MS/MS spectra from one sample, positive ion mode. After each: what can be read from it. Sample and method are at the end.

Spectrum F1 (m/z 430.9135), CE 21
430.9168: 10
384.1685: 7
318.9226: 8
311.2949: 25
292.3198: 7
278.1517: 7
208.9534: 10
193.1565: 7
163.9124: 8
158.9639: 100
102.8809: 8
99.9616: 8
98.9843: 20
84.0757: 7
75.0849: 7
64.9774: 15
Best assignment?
Likely inorganic or metal-containing ion. The spectrum may be mixed. Retention 1600 s.

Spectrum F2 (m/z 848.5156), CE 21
848.5184: 100 = C46H74NO13+ (precursor)
565.9718: 7
465.0397: 7
373.2200: 7
225.1270: 11 = C16H17O+
222.7813: 7
177.1126: 8
133.0858: 17
105.0698: 12 = C8H9+
89.0598: 10
Which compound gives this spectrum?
Best ion formula, uncertain: C46H74NO13+. This scan alone may not settle the call. Retention 1600 s.

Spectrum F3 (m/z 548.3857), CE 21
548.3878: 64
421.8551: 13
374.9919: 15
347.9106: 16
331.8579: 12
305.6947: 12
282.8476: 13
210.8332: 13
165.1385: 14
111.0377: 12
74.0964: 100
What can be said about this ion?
No formula scored well. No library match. Retention 1601 s.

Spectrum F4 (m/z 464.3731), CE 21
464.3722: 8 = C28H50NO4+ (precursor)
171.1380: 4
147.0667: 2
136.1338: 2
74.0964: 100 = C4H12N+
60.0809: 2
57.0700: 4
What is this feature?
Best ion formula, uncertain: C28H50NO4+. Retention 1601 s.

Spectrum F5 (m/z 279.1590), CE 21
279.1589: 7 = C16H23O4+ (precursor)
251.0708: 3
167.0338: 36 = C8H7O4+
149.0232: 100 = C8H5O3+
124.8859: 3
120.0791: 2
106.8596: 2
80.9479: 4
71.0856: 6 = C5H11+
57.0699: 11 = C4H9+
What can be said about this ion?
Tentatively MEHP, CCCCC(CC)COC(=O)c1ccccc1C(=O)O (C16H22O4, [M+H]+). Likely class: Benzene and substituted derivatives. Retention 1601 s.
Structure candidates for C16H22O4 [M+H]+, most likely first: MEHP, CCCCC(CC)COC(=O)c1ccccc1C(=O)O, p=0.67 | Octyl hydrogen phthalate, CCCCCCCCOC(=O)c1ccccc1C(=O)O, p=0.04 | something else, p=0.29

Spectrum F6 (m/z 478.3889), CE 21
478.3889: 7 = C29H52NO4+ (precursor)
391.2860: 3
158.9648: 2
88.1120: 100 = C5H14N+
71.0856: 6 = C5H11+
Best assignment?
Best ion formula, uncertain: C29H52NO4+. Retention 1602 s.

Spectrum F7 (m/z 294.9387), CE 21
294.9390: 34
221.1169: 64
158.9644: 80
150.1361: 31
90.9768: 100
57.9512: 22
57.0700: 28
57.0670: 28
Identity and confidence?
Reads as salt cluster ion (C4H4O8Na5+). Retention 1603 s.

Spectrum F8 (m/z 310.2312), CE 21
310.2313: 100 = C17H32N3S+ (precursor)
207.1856: 43 = C13H23N2+
194.2166: 3
140.1582: 4
125.1072: 20 = C7H13N2+
What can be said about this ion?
Tentatively N,N'-dicyclohexylthiomorpholine-4-carboximidamide, C1CCC(N=C(NC2CCCCC2)N2CCSCC2)CC1 (C17H31N3S, [M+H]+). This scan alone may not settle the call. Retention 1604 s.
Structure candidates for C17H31N3S [M+H]+, most likely first: N,N'-dicyclohexylthiomorpholine-4-carboximidamide, C1CCC(N=C(NC2CCCCC2)N2CCSCC2)CC1, p=0.52 | something else, p=0.48

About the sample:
Organism or sample type: Homo sapiens; human cytomegalovirus
Acquired on: Thermo Orbitrap Exploris 240
Dose: 100 ug/mL
Method: positive mode, reversed phase C18
Material: cultured primary fibroblast cells
Time: 72 hours post infection
Treatment: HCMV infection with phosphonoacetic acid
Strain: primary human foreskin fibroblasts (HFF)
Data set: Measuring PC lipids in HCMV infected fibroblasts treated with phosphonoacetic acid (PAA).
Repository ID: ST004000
